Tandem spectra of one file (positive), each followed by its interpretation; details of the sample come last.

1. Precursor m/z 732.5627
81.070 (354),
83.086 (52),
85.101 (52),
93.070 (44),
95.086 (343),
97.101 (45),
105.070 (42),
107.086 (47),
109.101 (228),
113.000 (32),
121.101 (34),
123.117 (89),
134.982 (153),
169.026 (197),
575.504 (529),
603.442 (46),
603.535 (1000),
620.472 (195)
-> Ranked ion formulas (unconfirmed): C40H78NO10+ (83% of fragment height). The first would be C40H77NO10 as [M+H]+. Assuming C40H78NO10+: fragment formulas: 620.472 C33H66NO9+, 603.535 C39H71O4+, 575.504 C37H67O4+, 123.117 C9H15+, 109.101 C8H13+, 107.086 C8H11+, 105.070 C8H9+, 97.101 C7H13+, 95.086 C7H11+, 93.070 C7H9+, 85.101 C6H13+, 83.086 C6H11+, 81.070 C6H9+. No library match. Eluted at 7.6 min.

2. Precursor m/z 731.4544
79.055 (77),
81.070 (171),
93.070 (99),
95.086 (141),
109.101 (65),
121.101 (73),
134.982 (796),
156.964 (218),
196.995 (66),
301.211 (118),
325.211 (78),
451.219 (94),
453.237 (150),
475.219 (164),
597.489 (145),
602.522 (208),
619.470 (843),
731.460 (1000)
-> Best ion formula, uncertain: C40H67NaO8P+. What was isolated is the M+2 isotope of that ion. Eluted at 7.7 min.

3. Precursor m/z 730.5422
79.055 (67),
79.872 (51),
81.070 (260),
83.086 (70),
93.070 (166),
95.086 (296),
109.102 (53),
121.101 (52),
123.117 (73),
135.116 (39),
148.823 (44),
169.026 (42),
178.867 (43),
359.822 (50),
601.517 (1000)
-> Composition C40H77NO8P+; not identified further. Eluted at 7.7 min.

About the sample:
Organism or sample type: Cucumis melo
Mass spectrometer: Q Exactive
Treatment: Pseudomonas 1606 and 3610 together
Material: stem 3
Data set: bacterized plants
